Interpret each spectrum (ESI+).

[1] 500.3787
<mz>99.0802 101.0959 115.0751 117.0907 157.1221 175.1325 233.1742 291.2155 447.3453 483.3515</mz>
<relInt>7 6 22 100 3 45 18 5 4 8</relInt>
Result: [M+NH4]+ of C24H50O9, probably PPG (8), CC(O)COC(C)COC(C)COC(C)COC(C)COC(C)COC(C)COC(C)CO. Class: Organooxygen compounds. Observed at 471 s.
Peaks: 99.0802 C6H11O+; 101.0959 C6H13O+; 115.0751 C6H11O2+; 117.0907 C6H13O2+; 175.1325 C9H19O3+; 233.1742 C12H25O4+; 483.3515 C24H51O9+
Candidates for C24H50O9 [M+NH4]+, with the chance of each: PPG (8), CC(O)COC(C)COC(C)COC(C)COC(C)COC(C)COC(C)COC(C)CO (77%); OCCCOCCCOCCCOCCCOCCCOCCCOCCCOCCCO (5%); CC(O)COC(C)COC(C)COC(C)COCC(C)OCC(C)OCC(C)OCC(C)O (4%); something else (14%)

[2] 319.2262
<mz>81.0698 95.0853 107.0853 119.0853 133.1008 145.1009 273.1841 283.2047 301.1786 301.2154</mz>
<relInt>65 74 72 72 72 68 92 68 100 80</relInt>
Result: The ion is C20H31O3+. Observed at 472 s.
Peaks: 81.0698 C6H9+; 95.0853 C7H11+; 107.0853 C8H11+; 119.0853 C9H11+; 273.1841 C18H25O2+; 283.2047 C20H27O+; 301.2154 C20H29O2+

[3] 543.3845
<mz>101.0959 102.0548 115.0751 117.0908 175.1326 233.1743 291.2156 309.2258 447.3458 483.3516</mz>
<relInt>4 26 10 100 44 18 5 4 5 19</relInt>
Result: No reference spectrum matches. Candidate ion formulas, none certain: C25H55N2O10+, score 0.13. Low-mass fragments fit 117.0908 C6H13O2+, 115.0751 C6H11O2+, 102.0548 C4H8NO2+. Observed at 473 s.

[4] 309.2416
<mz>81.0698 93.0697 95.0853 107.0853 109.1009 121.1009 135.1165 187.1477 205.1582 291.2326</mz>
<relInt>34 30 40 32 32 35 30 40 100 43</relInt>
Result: C19H33O3+; most likely C19H32O3 as [M+H]+. No structure assigned. Observed at 473 s.
Peaks: 81.0698 C6H9+; 93.0697 C7H9+; 95.0853 C7H11+; 107.0853 C8H11+; 109.1009 C8H13+; 135.1165 C10H15+; 205.1582 C14H21O+

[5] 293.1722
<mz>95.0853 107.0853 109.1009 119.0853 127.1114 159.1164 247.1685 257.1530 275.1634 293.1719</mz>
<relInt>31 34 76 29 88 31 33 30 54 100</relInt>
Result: C15H26NaO4+; most likely C15H26O4 as [M+Na]+. No structure assigned. This ion alone may not settle the call. Observed at 473 s.
Peaks: 95.0853 C7H11+; 107.0853 C8H11+; 109.1009 C8H13+; 119.0853 C9H11+; 127.1114 C8H15O+; 293.1719 C15H26NaO4+ (precursor)

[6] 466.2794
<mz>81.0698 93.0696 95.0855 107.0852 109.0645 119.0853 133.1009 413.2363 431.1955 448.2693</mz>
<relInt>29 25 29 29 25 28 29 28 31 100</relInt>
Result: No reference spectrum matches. Formula: undetermined. Mass differences fit H2O to 448.2693. Low-mass fragments fit 119.0853 C9H11+, 109.0645 C7H9O+, 107.0852 C8H11+, 95.0855 C7H11+, 93.0696 C7H9+, 81.0698 C6H9+. Observed at 475 s.

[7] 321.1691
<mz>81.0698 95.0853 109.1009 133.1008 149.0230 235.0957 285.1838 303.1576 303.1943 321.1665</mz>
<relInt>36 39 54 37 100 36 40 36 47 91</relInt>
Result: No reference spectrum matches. Formula: undetermined. Mass differences fit H2O to 303.1576. Low-mass fragments fit 109.1009 C8H13+, 95.0853 C7H11+, 81.0698 C6H9+. Observed at 475 s.

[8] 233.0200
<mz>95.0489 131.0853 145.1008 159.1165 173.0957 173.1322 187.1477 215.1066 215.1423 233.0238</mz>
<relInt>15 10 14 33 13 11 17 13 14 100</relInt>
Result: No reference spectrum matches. Formula: undetermined. Low-mass fragments fit 95.0489 C6H7O+. Observed at 479 s.

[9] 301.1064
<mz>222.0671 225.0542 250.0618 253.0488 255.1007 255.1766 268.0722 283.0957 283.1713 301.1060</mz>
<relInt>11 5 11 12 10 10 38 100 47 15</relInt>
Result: C17H17O5+; most likely C17H16O5 as [M+H]+. No structure assigned. Observed at 480 s.
Peaks: 222.0671 C15H10O2+•; 225.0542 C14H9O3+; 250.0618 C16H10O3+•; 253.0488 C15H9O4+; 255.1007 C16H15O3+; 268.0722 C16H12O4+•; 283.0957 C17H15O4+; 301.1060 C17H17O5+ (precursor)

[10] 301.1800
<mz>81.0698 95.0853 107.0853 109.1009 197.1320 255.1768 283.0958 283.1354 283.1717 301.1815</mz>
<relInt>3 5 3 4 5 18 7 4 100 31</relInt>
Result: The ion is C19H25O3+. May be an in-source fragment. Observed at 483 s.

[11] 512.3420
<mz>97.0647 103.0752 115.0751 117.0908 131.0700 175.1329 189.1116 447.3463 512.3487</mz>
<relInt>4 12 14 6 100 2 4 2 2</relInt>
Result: Ion formula probably C24H50NO10+. Observed at 484 s.
Peaks: 103.0752 C5H11O2+; 115.0751 C6H11O2+; 117.0908 C6H13O2+; 131.0700 C6H11O3+; 189.1116 C9H17O4+

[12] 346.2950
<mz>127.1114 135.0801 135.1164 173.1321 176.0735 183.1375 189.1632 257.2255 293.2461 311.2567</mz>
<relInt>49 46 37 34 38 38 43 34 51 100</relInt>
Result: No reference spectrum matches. Candidate ion formulas, none certain: C19H40NO4+, score 0.59. Assuming C19H40NO4+: peaks explained: 311.2567 C19H35O3+, 293.2461 C19H33O2+, 257.2255 C19H29+, 189.1632 C14H21+, 183.1375 C11H19O2+, 173.1321 C13H17+, 135.1164 C10H15+, 135.0801 C9H11O+, 127.1114 C8H15O+. Mass differences fit H2O + NH3 to 311.2567. Observed at 484 s.

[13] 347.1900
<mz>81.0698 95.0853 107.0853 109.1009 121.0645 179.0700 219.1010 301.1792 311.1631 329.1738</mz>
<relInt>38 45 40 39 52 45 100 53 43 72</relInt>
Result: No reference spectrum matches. Formula: undetermined. Low-mass fragments fit 121.0645 C8H9O+, 109.1009 C8H13+, 107.0853 C8H11+, 95.0853 C7H11+, 81.0698 C6H9+. Observed at 485 s.

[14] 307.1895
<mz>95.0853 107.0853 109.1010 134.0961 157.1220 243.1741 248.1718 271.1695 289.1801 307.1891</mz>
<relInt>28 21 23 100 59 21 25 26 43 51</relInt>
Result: The ion is C18H27O4+. Observed at 486 s.
Peaks: 95.0853 C7H11+; 107.0853 C8H11+; 109.1010 C8H13+; 157.1220 C9H17O2+; 243.1741 C17H23O+; 271.1695 C18H23O2+; 289.1801 C18H25O3+; 307.1891 C18H27O4+ (precursor)

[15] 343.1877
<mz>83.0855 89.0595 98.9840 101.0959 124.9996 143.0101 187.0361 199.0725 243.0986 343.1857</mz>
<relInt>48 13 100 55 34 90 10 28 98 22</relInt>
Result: Tentatively bis(2-butoxyethyl) 2-hydroxyethyl phosphate, CCCCOCCOP(=O)(OCCO)OCCOCCCC (C14H31O7P, [M+H]+). Class: Organic phosphoric acids and derivatives. Observed at 487 s.
Peaks: 83.0855 C6H11+; 89.0595 C4H9O2+; 98.9840 H4O4P+; 101.0959 C6H13O+; 124.9996 C2H6O4P+; 143.0101 C2H8O5P+; 187.0361 C4H12O6P+; 199.0725 C6H16O5P+; 243.0986 C8H20O6P+; 343.1857 C14H32O7P+ (precursor)
Candidates for C14H31O7P [M+H]+, with the chance of each: bis(2-butoxyethyl) 2-hydroxyethyl phosphate, CCCCOCCOP(=O)(OCCO)OCCOCCCC (63%); CCCCOCCOCCOP(=O)(O)OCCOCCCC (in silico) (5%); something else (32%)

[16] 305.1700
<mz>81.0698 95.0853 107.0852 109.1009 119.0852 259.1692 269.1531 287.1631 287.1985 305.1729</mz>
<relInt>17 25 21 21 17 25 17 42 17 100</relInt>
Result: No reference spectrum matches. Formula: undetermined. Low-mass fragments fit 109.1009 C8H13+, 107.0852 C8H11+, 95.0853 C7H11+, 81.0698 C6H9+. Observed at 490 s.

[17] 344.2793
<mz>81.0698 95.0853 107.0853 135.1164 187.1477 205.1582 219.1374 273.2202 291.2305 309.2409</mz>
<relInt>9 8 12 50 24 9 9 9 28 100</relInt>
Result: C19H38NO4+; most likely C19H34O4 as [M+NH4]+. No structure assigned. Observed at 491 s.
Peaks: 81.0698 C6H9+; 95.0853 C7H11+; 107.0853 C8H11+; 135.1164 C10H15+; 187.1477 C14H19+; 273.2202 C19H29O+; 291.2305 C19H31O2+; 309.2409 C19H33O3+

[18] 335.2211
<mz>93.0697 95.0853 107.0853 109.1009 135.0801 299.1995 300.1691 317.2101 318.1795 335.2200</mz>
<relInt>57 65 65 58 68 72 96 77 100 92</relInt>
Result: C20H31O4+; most likely C20H30O4 as [M+H]+. No structure assigned. Observed at 491 s.
Peaks: 93.0697 C7H9+; 95.0853 C7H11+; 107.0853 C8H11+; 109.1009 C8H13+; 135.0801 C9H11O+; 299.1995 C20H27O2+; 317.2101 C20H29O3+; 335.2200 C20H31O4+ (precursor)

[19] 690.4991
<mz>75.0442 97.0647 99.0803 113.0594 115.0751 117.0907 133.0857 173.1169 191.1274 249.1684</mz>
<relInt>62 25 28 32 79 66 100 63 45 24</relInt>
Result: C33H72NO13+; most likely C33H68O13 as [M+NH4]+. No structure assigned. Observed at 492 s.
Peaks: 75.0442 C3H7O2+; 97.0647 C6H9O+; 99.0803 C6H11O+; 113.0594 C6H9O2+; 115.0751 C6H11O2+; 117.0907 C6H13O2+; 173.1169 C9H17O3+; 191.1274 C9H19O4+; 249.1684 C12H25O5+

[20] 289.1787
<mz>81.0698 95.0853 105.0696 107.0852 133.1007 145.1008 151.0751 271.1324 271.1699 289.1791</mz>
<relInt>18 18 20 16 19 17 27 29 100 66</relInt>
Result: Ion formula probably C18H25O3+. Observed at 495 s.
Peaks: 81.0698 C6H9+; 95.0853 C7H11+; 105.0696 C8H9+; 107.0852 C8H11+; 151.0751 C9H11O2+; 289.1791 C18H25O3+ (precursor)

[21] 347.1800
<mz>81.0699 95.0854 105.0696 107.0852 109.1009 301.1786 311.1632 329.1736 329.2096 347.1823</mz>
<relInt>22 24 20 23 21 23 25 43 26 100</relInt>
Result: Ion formula probably C18H28NaO5+. Observed at 495 s.
Peaks: 81.0699 C6H9+; 95.0854 C7H11+; 105.0696 C8H9+; 107.0852 C8H11+; 109.1009 C8H13+; 347.1823 C18H28NaO5+ (precursor)

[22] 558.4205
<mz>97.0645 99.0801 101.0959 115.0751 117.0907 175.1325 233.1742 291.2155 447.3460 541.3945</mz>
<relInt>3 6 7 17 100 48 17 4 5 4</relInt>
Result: Tentatively PPG (9), CC(O)COC(C)COC(C)COC(C)COC(C)COC(C)COC(C)COC(C)COC(C)CO (C27H56O10, [M+NH4]+). Observed at 496 s.
Peaks: 99.0801 C6H11O+; 101.0959 C6H13O+; 115.0751 C6H11O2+; 117.0907 C6H13O2+; 175.1325 C9H19O3+; 233.1742 C12H25O4+; 291.2155 C15H31O5+
Candidates for C27H56O10 [M+NH4]+, with the chance of each: PPG (9), CC(O)COC(C)COC(C)COC(C)COC(C)COC(C)COC(C)COC(C)COC(C)CO (67%); something else (33%)

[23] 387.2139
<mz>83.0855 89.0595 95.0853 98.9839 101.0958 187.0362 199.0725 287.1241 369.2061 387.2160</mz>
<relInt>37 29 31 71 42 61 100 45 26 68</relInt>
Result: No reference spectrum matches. Candidate ion formulas, none certain: C16H36O8P+, score 0.66; C21H32NaO5+, score 0.12. The first would be C16H35O8P as [M+H]+. Assuming C16H36O8P+: peaks explained: 287.1241 C10H24O7P+, 199.0725 C6H16O5P+, 187.0362 C4H12O6P+, 101.0958 C6H13O+, 98.9839 H4O4P+, 95.0853 C7H11+, 89.0595 C4H9O2+, 83.0855 C6H11+. Observed at 497 s.

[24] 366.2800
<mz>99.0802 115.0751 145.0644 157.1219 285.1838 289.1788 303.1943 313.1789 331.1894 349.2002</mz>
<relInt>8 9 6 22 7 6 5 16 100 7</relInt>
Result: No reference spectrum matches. Formula: undetermined. Low-mass fragments fit 157.1219 C9H17O2+, 115.0751 C6H11O2+, 99.0802 C6H11O+. Observed at 497 s.

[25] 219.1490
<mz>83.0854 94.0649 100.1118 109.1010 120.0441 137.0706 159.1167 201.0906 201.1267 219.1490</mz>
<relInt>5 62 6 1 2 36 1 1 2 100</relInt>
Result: [M+H]+ of C13H18N2O, probably 1-cyclohexyl-3-phenylurea, O=C(Nc1ccccc1)NC1CCCCC1. Class: Benzene and substituted derivatives. Observed at 498 s.
Peaks: 83.0854 C6H11+; 94.0649 C6H8N+; 100.1118 C6H14N+; 137.0706 C7H9N2O+; 219.1490 C13H19N2O+ (precursor)
Candidates for C13H18N2O [M+H]+, with the chance of each: 1-cyclohexyl-3-phenylurea, O=C(Nc1ccccc1)NC1CCCCC1 (76%); something else (24%)

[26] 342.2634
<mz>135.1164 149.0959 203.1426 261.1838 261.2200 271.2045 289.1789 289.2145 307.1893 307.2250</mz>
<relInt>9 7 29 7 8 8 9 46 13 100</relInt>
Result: C19H36NO4+; most likely C19H32O4 as [M+NH4]+. No structure assigned. Observed at 504 s.

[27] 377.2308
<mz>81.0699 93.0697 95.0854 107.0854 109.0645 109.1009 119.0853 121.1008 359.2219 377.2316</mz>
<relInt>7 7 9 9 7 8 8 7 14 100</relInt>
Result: C22H33O5+; most likely C22H32O5 as [M+H]+. No structure assigned. Observed at 506 s.
Peaks: 81.0699 C6H9+; 93.0697 C7H9+; 95.0854 C7H11+; 107.0854 C8H11+; 109.0645 C7H9O+; 109.1009 C8H13+; 119.0853 C9H11+; 359.2219 C22H31O4+; 377.2316 C22H33O5+ (precursor)

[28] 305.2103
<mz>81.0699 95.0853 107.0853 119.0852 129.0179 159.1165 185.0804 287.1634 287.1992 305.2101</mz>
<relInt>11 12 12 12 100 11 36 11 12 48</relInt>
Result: C19H29O3+; most likely C19H28O3 as [M+H]+. No structure assigned. Some main peaks are unassigned, so the spectrum may be mixed. Observed at 508 s.

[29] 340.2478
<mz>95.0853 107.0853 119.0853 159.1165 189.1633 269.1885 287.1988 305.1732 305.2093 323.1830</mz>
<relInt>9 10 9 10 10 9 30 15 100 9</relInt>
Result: C19H34NO4+; most likely C19H30O4 as [M+NH4]+. No structure assigned. Observed at 508 s.

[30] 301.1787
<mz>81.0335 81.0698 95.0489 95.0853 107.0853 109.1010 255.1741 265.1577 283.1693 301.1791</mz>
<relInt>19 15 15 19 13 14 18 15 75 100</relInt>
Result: Ion formula probably C19H25O3+. A better scan would help confirm this. Observed at 509 s.
Peaks: 81.0335 C5H5O+; 81.0698 C6H9+; 95.0489 C6H7O+; 95.0853 C7H11+; 107.0853 C8H11+; 109.1010 C8H13+; 255.1741 C18H23O+; 265.1577 C19H21O+; 283.1693 C19H23O2+; 301.1791 C19H25O3+ (precursor)

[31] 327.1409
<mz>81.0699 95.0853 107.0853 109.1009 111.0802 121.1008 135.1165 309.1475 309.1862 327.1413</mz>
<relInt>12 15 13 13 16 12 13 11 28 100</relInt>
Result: C14H24NaO7+; most likely C14H24O7 as [M+Na]+. No structure assigned. Class: Carboxylic acids and derivatives. This ion alone may not settle the call. Observed at 510 s.
Peaks: 81.0699 C6H9+; 95.0853 C7H11+; 107.0853 C8H11+; 109.1009 C8H13+; 111.0802 C7H11O+; 135.1165 C10H15+; 327.1413 C14H24NaO7+ (precursor)

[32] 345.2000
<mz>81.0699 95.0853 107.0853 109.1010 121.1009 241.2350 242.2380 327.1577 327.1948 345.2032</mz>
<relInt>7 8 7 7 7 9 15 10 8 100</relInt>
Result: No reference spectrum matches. Formula: undetermined. Low-mass fragments fit 109.1010 C8H13+, 107.0853 C8H11+, 95.0853 C7H11+, 81.0699 C6H9+. Observed at 512 s.

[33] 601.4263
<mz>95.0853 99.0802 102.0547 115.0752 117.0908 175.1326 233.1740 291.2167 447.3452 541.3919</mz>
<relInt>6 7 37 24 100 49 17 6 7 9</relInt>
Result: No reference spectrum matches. Candidate ion formulas, none certain: C28H61N2O11+, score 0.10. Low-mass fragments fit 117.0908 C6H13O2+, 115.0752 C6H11O2+, 102.0547 C4H8NO2+, 99.0802 C6H11O+, 95.0853 C7H11+. Observed at 516 s.

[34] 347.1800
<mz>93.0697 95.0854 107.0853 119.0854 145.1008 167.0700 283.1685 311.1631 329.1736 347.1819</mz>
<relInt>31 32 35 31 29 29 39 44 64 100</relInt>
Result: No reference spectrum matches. Formula: undetermined. Low-mass fragments fit 167.0700 C9H11O3+, 119.0854 C9H11+, 107.0853 C8H11+, 95.0854 C7H11+, 93.0697 C7H9+. Observed at 516 s.
